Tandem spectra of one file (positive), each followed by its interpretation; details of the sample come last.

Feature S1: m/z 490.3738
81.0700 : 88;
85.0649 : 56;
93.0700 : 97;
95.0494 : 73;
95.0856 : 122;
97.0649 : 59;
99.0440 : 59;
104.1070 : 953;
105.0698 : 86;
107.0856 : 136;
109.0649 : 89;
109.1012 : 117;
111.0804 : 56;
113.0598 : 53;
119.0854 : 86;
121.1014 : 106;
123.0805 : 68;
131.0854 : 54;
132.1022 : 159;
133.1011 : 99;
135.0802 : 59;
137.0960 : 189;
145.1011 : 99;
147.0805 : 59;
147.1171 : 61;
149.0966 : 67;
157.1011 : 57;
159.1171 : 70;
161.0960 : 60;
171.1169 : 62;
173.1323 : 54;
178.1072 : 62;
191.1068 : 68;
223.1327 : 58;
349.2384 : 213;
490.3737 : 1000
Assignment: Ion formula probably C26H52NO7+. Estimated probability 0.53. Retention time: 594 s.
Fragment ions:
490.3737 = C26H52NO7+ precursor
223.1327 = C13H19O3+
191.1068 = C12H15O2+
178.1072 = C7H16NO4+
173.1323 = C13H17+
171.1169 = C13H15+
161.0960 = C11H13O+
159.1171 = C12H15+
157.1011 = C12H13+
149.0966 = C10H13O+
147.1171 = C11H15+
147.0805 = C10H11O+
145.1011 = C11H13+
137.0960 = C9H13O+
135.0802 = C9H11O+
132.1022 = C6H14NO2+
131.0854 = C10H11+
123.0805 = C8H11O+
121.1014 = C9H13+
119.0854 = C9H11+
113.0598 = C6H9O2+
111.0804 = C7H11O+
109.1012 = C8H13+
109.0649 = C7H9O+
107.0856 = C8H11+
105.0698 = C8H9+
104.1070 = C5H14NO+
99.0440 = C5H7O2+
97.0649 = C6H9O+
95.0856 = C7H11+
95.0494 = C6H7O+
93.0700 = C7H9+
85.0649 = C5H9O+
81.0700 = C6H9+

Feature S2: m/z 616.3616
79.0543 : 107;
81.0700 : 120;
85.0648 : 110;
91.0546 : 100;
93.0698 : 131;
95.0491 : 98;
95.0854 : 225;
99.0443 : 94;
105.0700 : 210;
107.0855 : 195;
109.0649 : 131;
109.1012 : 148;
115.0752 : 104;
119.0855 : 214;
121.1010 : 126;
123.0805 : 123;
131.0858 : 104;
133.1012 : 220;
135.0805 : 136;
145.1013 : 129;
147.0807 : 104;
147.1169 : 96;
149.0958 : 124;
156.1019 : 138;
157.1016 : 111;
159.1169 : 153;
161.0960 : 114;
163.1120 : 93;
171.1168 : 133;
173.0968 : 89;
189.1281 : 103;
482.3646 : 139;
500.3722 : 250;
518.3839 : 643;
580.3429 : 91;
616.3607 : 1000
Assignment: Mass differences fit H3PO4 to 518.3839. Fragments with one fitting formula: 171.1168 C13H15+, 163.1120 C11H15O+, 159.1169 C12H15+, 157.1016 C12H13+, 156.1019 C8H14NO2+, 149.0958 C10H13O+, 147.1169 C11H15+, 145.1013 C11H13+, 135.0805 C9H11O+, 131.0858 C10H11+, 123.0805 C8H11O+, 121.1010 C9H13+, 119.0855 C9H11+, 115.0752 C6H11O2+, 109.1012 C8H13+, 109.0649 C7H9O+, 107.0855 C8H11+, 105.0700 C8H9+, 99.0443 C5H7O2+, 95.0854 C7H11+, 95.0491 C6H7O+, 93.0698 C7H9+, 91.0546 C7H7+, 85.0648 C5H9O+, 81.0700 C6H9+, 79.0543 C6H7+. Tentative formulas, best first: C31H55NO9P+ (score 0.43, explains 96%). Retention time: 595 s.

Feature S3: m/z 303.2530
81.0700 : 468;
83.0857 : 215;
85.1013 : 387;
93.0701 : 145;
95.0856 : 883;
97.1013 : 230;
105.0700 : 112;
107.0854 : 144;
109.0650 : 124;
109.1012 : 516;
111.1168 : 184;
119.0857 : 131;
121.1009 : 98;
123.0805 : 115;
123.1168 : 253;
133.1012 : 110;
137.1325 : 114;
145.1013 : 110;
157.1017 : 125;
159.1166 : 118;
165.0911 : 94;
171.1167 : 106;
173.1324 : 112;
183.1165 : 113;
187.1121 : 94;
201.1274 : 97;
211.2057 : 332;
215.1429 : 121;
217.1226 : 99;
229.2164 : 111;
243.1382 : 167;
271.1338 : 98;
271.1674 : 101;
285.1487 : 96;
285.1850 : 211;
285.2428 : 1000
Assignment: Tentatively the lipid MG 14:0 (C17H34O4, [M+H]+). Estimated probability 0.63. Retention time: 596 s.
Fragment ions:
285.2428 = C17H33O3+ (loss of H2O)
229.2164 = C14H29O2+ (loss of C3H6O2)
211.2057 = C14H27O+ (loss of C3H8O3)
159.1166 = C12H15+ (loss of C5H20O4)
145.1013 = C11H13+ (loss of C6H22O4)
137.1325 = C10H17+ (loss of C7H18O4)
123.1168 = C9H15+ (loss of C8H20O4)
123.0805 = C8H11O+ (loss of C9H24O3)
121.1009 = C9H13+ (loss of C8H22O4)
119.0857 = C9H11+ (loss of C8H24O4)
111.1168 = C8H15+ (loss of C9H20O4)
109.1012 = C8H13+ (loss of C9H22O4)
109.0650 = C7H9O+ (loss of C10H26O3)
107.0854 = C8H11+ (loss of C9H24O4)
105.0700 = C8H9+ (loss of C9H26O4)
97.1013 = C7H13+
95.0856 = C7H11+
93.0701 = C7H9+
85.1013 = C6H13+
83.0857 = C6H11+
81.0700 = C6H9+

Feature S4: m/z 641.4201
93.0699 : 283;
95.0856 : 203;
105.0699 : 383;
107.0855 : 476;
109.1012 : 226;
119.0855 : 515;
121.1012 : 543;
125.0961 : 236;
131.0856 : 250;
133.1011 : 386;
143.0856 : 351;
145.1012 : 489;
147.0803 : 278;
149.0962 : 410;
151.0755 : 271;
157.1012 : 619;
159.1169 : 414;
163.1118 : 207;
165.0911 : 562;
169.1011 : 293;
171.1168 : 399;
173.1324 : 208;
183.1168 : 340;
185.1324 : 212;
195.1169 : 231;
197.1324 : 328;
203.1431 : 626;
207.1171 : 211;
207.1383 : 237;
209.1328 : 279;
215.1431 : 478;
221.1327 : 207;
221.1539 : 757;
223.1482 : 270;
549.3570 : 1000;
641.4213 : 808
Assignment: Ion formula C42H57O5+; adduct and structure open. Estimated probability 0.95. Retention time: 596 s.
Structure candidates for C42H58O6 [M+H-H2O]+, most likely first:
Fucoxanthin, CC(=O)OC1CC(C)(C)C(=C=CC(C)=CC=CC(C)=CC=CC=C(C)C=CC=C(C)C(=O)CC23OC2(C)CC(O)CC3(C)C)C(C)(O)C1 0.23
none of these 0.77
Fragment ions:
641.4213 = C42H57O5+ precursor
549.3570 = C35H49O5+ (loss of C7H8)
223.1482 = C17H19+
221.1539 = C14H21O2+
221.1327 = C17H17+
215.1431 = C15H19O+
209.1328 = C16H17+
207.1383 = C13H19O2+
207.1171 = C16H15+
203.1431 = C14H19O+
197.1324 = C15H17+
195.1169 = C15H15+
185.1324 = C14H17+
183.1168 = C14H15+
173.1324 = C13H17+
171.1168 = C13H15+
169.1011 = C13H13+
165.0911 = C10H13O2+
163.1118 = C11H15O+
159.1169 = C12H15+
157.1012 = C12H13+
151.0755 = C9H11O2+
149.0962 = C10H13O+
147.0803 = C10H11O+
145.1012 = C11H13+
143.0856 = C11H11+
131.0856 = C10H11+
125.0961 = C8H13O+
121.1012 = C9H13+
119.0855 = C9H11+
109.1012 = C8H13+
107.0855 = C8H11+
105.0699 = C8H9+
95.0856 = C7H11+
93.0699 = C7H9+

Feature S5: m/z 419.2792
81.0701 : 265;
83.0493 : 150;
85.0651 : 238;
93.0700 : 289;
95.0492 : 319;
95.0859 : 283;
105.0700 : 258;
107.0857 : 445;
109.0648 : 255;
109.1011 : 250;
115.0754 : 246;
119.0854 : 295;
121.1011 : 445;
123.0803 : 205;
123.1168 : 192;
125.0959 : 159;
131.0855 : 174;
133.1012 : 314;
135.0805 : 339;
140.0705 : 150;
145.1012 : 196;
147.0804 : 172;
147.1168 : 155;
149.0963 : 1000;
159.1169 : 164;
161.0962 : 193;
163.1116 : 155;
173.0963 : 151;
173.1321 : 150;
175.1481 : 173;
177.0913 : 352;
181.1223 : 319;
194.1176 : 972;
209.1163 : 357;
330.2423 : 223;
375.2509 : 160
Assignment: Fragments with one fitting formula: 173.1321 C13H17+, 163.1116 C11H15O+, 159.1169 C12H15+, 149.0963 C10H13O+, 147.1168 C11H15+, 145.1012 C11H13+, 140.0705 C7H10NO2+, 135.0805 C9H11O+, 131.0855 C10H11+, 125.0959 C8H13O+, 123.1168 C9H15+, 123.0803 C8H11O+, 121.1011 C9H13+, 119.0854 C9H11+, 115.0754 C6H11O2+, 109.1011 C8H13+, 109.0648 C7H9O+, 107.0857 C8H11+, 105.0700 C8H9+, 95.0859 C7H11+, 95.0492 C6H7O+, 93.0700 C7H9+, 85.0651 C5H9O+, 83.0493 C5H7O+, 81.0701 C6H9+. Retention time: 597 s.

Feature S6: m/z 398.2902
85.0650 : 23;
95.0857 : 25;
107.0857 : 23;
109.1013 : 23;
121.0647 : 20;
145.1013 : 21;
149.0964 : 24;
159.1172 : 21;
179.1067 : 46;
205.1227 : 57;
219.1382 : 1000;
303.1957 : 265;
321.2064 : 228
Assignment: Ion formula probably C22H40NO5+. A better scan would help confirm this. Much of the strong signal is not assigned to this ion. Retention time: 598 s.

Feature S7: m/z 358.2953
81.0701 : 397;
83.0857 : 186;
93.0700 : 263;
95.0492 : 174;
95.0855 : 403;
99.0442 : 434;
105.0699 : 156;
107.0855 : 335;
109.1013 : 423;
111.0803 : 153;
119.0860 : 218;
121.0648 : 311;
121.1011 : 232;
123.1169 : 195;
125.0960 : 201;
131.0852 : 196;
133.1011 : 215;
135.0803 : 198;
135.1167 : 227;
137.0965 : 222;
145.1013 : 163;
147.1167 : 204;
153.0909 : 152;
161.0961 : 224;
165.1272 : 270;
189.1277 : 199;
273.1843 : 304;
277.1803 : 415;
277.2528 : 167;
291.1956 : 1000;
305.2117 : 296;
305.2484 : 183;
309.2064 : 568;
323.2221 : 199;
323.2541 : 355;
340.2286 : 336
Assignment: Ion formula probably C20H40NO4+. A better scan would help confirm this. Estimated probability 0.90. Retention time: 599 s.
Fragment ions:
305.2484 = C20H33O2+ (loss of 2 H2O + NH3)
277.2528 = C19H33O+ (loss of CH7NO3)
189.1277 = C13H17O+ (loss of C7H23NO3)
165.1272 = C11H17O+ (loss of C9H23NO3)
161.0961 = C11H13O+ (loss of C9H27NO3)
153.0909 = C9H13O2+
147.1167 = C11H15+
145.1013 = C11H13+
137.0965 = C9H13O+
135.1167 = C10H15+
135.0803 = C9H11O+
131.0852 = C10H11+
125.0960 = C8H13O+
123.1169 = C9H15+
121.1011 = C9H13+
121.0648 = C8H9O+
119.0860 = C9H11+
111.0803 = C7H11O+
109.1013 = C8H13+
107.0855 = C8H11+
105.0699 = C8H9+
99.0442 = C5H7O2+
95.0855 = C7H11+
95.0492 = C6H7O+
93.0700 = C7H9+
83.0857 = C6H11+
81.0701 = C6H9+

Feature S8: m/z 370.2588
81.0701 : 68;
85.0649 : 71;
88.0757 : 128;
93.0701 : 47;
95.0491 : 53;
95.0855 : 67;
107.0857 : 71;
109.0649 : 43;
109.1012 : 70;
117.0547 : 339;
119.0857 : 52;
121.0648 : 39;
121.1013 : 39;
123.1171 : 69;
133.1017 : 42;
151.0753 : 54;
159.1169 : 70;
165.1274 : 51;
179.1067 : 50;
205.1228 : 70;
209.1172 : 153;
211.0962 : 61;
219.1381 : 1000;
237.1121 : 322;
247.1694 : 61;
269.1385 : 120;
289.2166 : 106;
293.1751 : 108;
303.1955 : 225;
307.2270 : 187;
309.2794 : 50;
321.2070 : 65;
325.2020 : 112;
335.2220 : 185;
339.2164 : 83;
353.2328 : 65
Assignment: Ion C20H36NO5+, likely [M+NH4]+ of C20H32O5; structure open. Estimated probability 0.95. Retention time: 603 s.
Fragment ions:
353.2328 = C20H33O5+ (loss of NH3)
339.2164 = C19H31O5+ (loss of CH5N)
335.2220 = C20H31O4+ (loss of H2O + NH3)
325.2020 = C18H29O5+ (loss of C2H7N)
321.2070 = C19H29O4+ (loss of CH7NO)
307.2270 = C19H31O3+ (loss of CH5NO2)
303.1955 = C19H27O3+ (loss of CH9NO2)
293.1751 = C17H25O4+ (loss of C3H11NO)
289.2166 = C19H29O2+ (loss of CH7NO3)
269.1385 = C14H21O5+ (loss of C6H15N)
211.0962 = C11H15O4+ (loss of C9H21NO)
209.1172 = C12H17O3+ (loss of C8H19NO2)
179.1067 = C11H15O2+ (loss of C9H21NO3)
165.1274 = C11H17O+
159.1169 = C12H15+
151.0753 = C9H11O2+
123.1171 = C9H15+
119.0857 = C9H11+
117.0547 = C5H9O3+
109.1012 = C8H13+
109.0649 = C7H9O+
107.0857 = C8H11+
95.0855 = C7H11+
95.0491 = C6H7O+
93.0701 = C7H9+
85.0649 = C5H9O+
81.0701 = C6H9+

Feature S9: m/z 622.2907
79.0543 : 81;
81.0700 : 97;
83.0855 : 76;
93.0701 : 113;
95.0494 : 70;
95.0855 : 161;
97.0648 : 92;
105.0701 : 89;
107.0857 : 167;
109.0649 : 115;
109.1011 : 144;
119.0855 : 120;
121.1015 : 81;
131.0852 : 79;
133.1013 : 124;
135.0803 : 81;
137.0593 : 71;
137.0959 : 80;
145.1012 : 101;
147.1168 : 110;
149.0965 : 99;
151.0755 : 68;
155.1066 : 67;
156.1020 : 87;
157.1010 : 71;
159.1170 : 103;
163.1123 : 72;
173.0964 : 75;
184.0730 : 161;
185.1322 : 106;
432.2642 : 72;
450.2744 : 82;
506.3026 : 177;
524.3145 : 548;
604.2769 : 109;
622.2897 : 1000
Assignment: Mass differences fit H3PO4 to 524.3145. Fragments with one fitting formula: 163.1123 C11H15O+, 159.1170 C12H15+, 157.1010 C12H13+, 156.1020 C8H14NO2+, 155.1066 C9H15O2+, 151.0755 C9H11O2+, 149.0965 C10H13O+, 147.1168 C11H15+, 145.1012 C11H13+, 137.0959 C9H13O+, 135.0803 C9H11O+, 131.0852 C10H11+, 121.1015 C9H13+, 119.0855 C9H11+, 109.1011 C8H13+, 109.0649 C7H9O+, 107.0857 C8H11+, 105.0701 C8H9+, 97.0648 C6H9O+, 95.0855 C7H11+, 95.0494 C6H7O+, 93.0701 C7H9+, 83.0855 C6H11+, 81.0700 C6H9+, 79.0543 C6H7+. Tentative formulas, best first: C33H46NNaO7P+ (score 0.16, explains 95%). Retention time: 604 s.

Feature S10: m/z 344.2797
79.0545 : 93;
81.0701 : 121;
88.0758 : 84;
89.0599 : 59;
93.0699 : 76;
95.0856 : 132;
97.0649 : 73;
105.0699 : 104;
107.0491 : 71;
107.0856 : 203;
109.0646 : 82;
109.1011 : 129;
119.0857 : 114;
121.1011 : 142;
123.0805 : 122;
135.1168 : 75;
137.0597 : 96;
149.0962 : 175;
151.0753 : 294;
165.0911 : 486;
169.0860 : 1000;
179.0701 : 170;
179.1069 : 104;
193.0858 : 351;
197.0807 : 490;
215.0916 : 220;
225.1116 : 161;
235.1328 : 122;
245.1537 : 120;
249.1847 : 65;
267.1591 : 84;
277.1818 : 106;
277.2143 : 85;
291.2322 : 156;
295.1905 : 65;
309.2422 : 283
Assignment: Ion C19H38NO4+, likely [M+NH4]+ of C19H34O4; structure open. Estimated probability 0.82. Retention time: 605 s.
Fragment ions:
309.2422 = C19H33O3+ (loss of H2O + NH3)
291.2322 = C19H31O2+ (loss of 2 H2O + NH3)
249.1847 = C16H25O2+ (loss of C3H13NO2)
179.1069 = C11H15O2+ (loss of C8H23NO2)
169.0860 = C9H13O3+ (loss of C10H25NO)
165.0911 = C10H13O2+ (loss of C9H25NO2)
151.0753 = C9H11O2+ (loss of C10H27NO2)
149.0962 = C10H13O+ (loss of C9H25NO3)
137.0597 = C8H9O2+
135.1168 = C10H15+
123.0805 = C8H11O+
121.1011 = C9H13+
119.0857 = C9H11+
109.1011 = C8H13+
109.0646 = C7H9O+
107.0856 = C8H11+
107.0491 = C7H7O+
105.0699 = C8H9+
97.0649 = C6H9O+
95.0856 = C7H11+
93.0699 = C7H9+
81.0701 = C6H9+
79.0545 = C6H7+

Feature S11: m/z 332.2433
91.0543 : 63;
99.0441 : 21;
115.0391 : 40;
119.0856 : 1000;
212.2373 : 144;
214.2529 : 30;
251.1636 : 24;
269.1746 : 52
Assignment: Ion formula C17H34NO5+; adduct and structure open. A better scan would help confirm this. Estimated probability 0.97. Retention time: 606 s.
Fragment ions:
269.1746 = C15H25O4+ (loss of C2H9NO)
212.2373 = C14H30N+ (loss of C3H4O5)
119.0856 = C9H11+
91.0543 = C7H7+

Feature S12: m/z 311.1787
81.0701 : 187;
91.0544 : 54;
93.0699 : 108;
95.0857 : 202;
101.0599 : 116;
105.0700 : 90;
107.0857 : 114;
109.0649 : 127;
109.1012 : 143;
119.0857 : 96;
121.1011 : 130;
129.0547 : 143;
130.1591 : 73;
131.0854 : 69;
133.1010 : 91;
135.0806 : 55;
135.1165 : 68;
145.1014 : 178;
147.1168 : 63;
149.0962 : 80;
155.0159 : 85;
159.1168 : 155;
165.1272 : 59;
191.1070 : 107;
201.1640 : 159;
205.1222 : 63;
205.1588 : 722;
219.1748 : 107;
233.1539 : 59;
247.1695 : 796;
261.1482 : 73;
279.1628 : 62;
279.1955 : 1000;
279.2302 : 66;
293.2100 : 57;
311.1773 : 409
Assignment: Ion C16H27N2O2S+, likely [M+H]+ of C16H26N2O2S; structure open. Likely class: Benzene and substituted derivatives. A better scan would help confirm this. Estimated probability 0.92. Retention time: 607 s.
Structure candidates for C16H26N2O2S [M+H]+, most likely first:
N,N-dibutyl-N'-(4-methylphenyl)sulfonylmethanimidamide, CCCCN(C=NS(=O)(=O)c1ccc(C)cc1)CCCC 0.33
none of these 0.67
Fragment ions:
311.1773 = C16H27N2O2S+ precursor
247.1695 = C16H23O2+ (loss of H4N2S)
233.1539 = C15H21O2+ (loss of CH6N2S)
219.1748 = C15H23O+ (loss of CH4N2OS)
205.1588 = C14H21O+ (loss of C2H6N2OS)
205.1222 = C13H17O2+ (loss of C3H10N2S)
201.1640 = C15H21+ (loss of CH6N2O2S)
191.1070 = C12H15O2+ (loss of C4H12N2S)
165.1272 = C11H17O+ (loss of C5H10N2OS)
159.1168 = C12H15+ (loss of C4H12N2O2S)
155.0159 = C7H7O2S+ (loss of C9H20N2)
149.0962 = C10H13O+ (loss of C6H14N2OS)
147.1168 = C11H15+ (loss of C5H12N2O2S)
145.1014 = C11H13+ (loss of C5H14N2O2S)
135.1165 = C10H15+ (loss of C6H12N2O2S)
135.0806 = C9H11O+ (loss of C7H16N2OS)
131.0854 = C10H11+ (loss of C6H16N2O2S)
130.1591 = C8H20N+ (loss of C8H7NO2S)
121.1011 = C9H13+ (loss of C7H14N2O2S)
119.0857 = C9H11+ (loss of C7H16N2O2S)
109.1012 = C8H13+
109.0649 = C7H9O+
107.0857 = C8H11+
105.0700 = C8H9+
101.0599 = C5H9O2+
95.0857 = C7H11+
93.0699 = C7H9+
91.0544 = C7H7+
81.0701 = C6H9+

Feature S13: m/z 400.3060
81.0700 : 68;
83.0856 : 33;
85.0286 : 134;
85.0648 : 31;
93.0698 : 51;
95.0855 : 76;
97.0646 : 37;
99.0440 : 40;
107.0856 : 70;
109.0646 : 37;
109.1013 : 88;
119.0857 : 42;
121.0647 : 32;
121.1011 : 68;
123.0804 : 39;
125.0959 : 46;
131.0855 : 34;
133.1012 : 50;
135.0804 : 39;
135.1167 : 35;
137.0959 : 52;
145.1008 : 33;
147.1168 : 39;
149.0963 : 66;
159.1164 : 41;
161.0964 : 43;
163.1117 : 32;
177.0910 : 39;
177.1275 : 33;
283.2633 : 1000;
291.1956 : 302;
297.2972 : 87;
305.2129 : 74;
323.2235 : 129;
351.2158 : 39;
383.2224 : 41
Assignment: Ion formula probably C22H42NO5+. A better scan would help confirm this. Estimated probability 0.82. Retention time: 607 s.
Fragment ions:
283.2633 = C18H35O2+ (loss of C4H7NO3)
161.0964 = C11H13O+
159.1164 = C12H15+
149.0963 = C10H13O+
137.0959 = C9H13O+
125.0959 = C8H13O+
121.1011 = C9H13+
119.0857 = C9H11+
109.1013 = C8H13+
107.0856 = C8H11+
99.0440 = C5H7O2+
95.0855 = C7H11+
93.0698 = C7H9+
85.0286 = C4H5O2+
81.0700 = C6H9+

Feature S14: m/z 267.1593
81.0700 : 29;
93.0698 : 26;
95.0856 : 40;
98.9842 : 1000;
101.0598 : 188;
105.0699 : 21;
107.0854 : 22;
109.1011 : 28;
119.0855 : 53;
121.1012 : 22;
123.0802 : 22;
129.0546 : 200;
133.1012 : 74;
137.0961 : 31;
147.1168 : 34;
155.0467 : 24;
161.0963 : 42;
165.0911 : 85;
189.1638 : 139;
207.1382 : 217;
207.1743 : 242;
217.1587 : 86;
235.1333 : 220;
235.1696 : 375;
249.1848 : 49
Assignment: Ion C15H23O4+, likely [M+H]+ of C15H22O4; structure open. Retention time: 607 s.

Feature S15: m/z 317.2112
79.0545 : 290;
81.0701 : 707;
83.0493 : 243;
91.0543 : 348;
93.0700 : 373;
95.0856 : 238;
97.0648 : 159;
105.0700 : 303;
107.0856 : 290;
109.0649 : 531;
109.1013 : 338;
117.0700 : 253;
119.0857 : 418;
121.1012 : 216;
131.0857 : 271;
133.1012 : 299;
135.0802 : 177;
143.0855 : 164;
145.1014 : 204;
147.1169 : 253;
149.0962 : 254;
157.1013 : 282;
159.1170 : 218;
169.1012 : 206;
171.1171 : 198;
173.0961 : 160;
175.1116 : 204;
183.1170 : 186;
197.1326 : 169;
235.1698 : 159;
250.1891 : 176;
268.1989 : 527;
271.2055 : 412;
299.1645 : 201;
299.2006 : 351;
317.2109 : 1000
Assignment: Ion C20H29O3+, likely [M+H]+ of C20H28O3; structure open. Estimated probability 0.84. Retention time: 608 s.
Structure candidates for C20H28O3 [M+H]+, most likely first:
hydroxyretinoate, CC(C=CC1=C(C)C(O)CCC1(C)C)=CC=CC(C)=CC(=O)O 0.13
Gestronol, CC(=O)C1(O)CCC2C3CCC4=CC(=O)CCC4C3CCC21C 0.04
none of these 0.83
Fragment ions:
317.2109 = C20H29O3+ precursor
299.2006 = C20H27O2+ (loss of H2O)
271.2055 = C19H27O+ (loss of CH2O2)
235.1698 = C15H23O2+ (loss of C5H6O)
197.1326 = C15H17+ (loss of C5H12O3)
183.1170 = C14H15+ (loss of C6H14O3)
175.1116 = C12H15O+ (loss of C8H14O2)
173.0961 = C12H13O+ (loss of C8H16O2)
171.1171 = C13H15+ (loss of C7H14O3)
169.1012 = C13H13+ (loss of C7H16O3)
159.1170 = C12H15+ (loss of C8H14O3)
157.1013 = C12H13+ (loss of C8H16O3)
149.0962 = C10H13O+ (loss of C10H16O2)
147.1169 = C11H15+ (loss of C9H14O3)
145.1014 = C11H13+ (loss of C9H16O3)
143.0855 = C11H11+ (loss of C9H18O3)
135.0802 = C9H11O+ (loss of C11H18O2)
131.0857 = C10H11+ (loss of C10H18O3)
121.1012 = C9H13+ (loss of C11H16O3)
119.0857 = C9H11+ (loss of C11H18O3)
117.0700 = C9H9+
109.1013 = C8H13+
109.0649 = C7H9O+
107.0856 = C8H11+
105.0700 = C8H9+
97.0648 = C6H9O+
95.0856 = C7H11+
93.0700 = C7H9+
91.0543 = C7H7+
83.0493 = C5H7O+
81.0701 = C6H9+
79.0545 = C6H7+

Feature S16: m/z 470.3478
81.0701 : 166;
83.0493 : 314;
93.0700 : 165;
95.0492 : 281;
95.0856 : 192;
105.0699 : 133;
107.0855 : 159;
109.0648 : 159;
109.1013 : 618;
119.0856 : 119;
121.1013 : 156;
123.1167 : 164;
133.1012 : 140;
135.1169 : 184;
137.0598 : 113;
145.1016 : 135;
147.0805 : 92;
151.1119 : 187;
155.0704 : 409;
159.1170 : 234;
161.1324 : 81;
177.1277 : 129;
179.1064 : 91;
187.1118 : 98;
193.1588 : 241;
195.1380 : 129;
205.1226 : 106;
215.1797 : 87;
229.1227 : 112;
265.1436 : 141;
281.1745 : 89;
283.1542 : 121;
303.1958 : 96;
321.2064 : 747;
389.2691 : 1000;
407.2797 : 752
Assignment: Ion formula probably C26H48NO6+. Estimated probability 0.75. Retention time: 609 s.
Fragment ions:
407.2797 = C24H39O5+ (loss of C2H9NO)
389.2691 = C24H37O4+ (loss of C2H11NO2)
283.1542 = C15H23O5+ (loss of C11H25NO)
281.1745 = C16H25O4+ (loss of C10H23NO2)
229.1227 = C15H17O2+
215.1797 = C16H23+
205.1226 = C13H17O2+
195.1380 = C12H19O2+
193.1588 = C13H21O+
187.1118 = C13H15O+
179.1064 = C11H15O2+
177.1277 = C12H17O+
161.1324 = C12H17+
159.1170 = C12H15+
155.0704 = C8H11O3+
151.1119 = C10H15O+
147.0805 = C10H11O+
145.1016 = C11H13+
137.0598 = C8H9O2+
135.1169 = C10H15+
123.1167 = C9H15+
121.1013 = C9H13+
119.0856 = C9H11+
109.1013 = C8H13+
109.0648 = C7H9O+
107.0855 = C8H11+
105.0699 = C8H9+
95.0856 = C7H11+
95.0492 = C6H7O+
93.0700 = C7H9+
83.0493 = C5H7O+
81.0701 = C6H9+

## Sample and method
Source given for the study: Ocean Environmental Samples
Acquired on: Q Exactive
Method: Q Exactive LC-MS
Dataset: 220420 PlumesBlooms EnvMetabOrbi
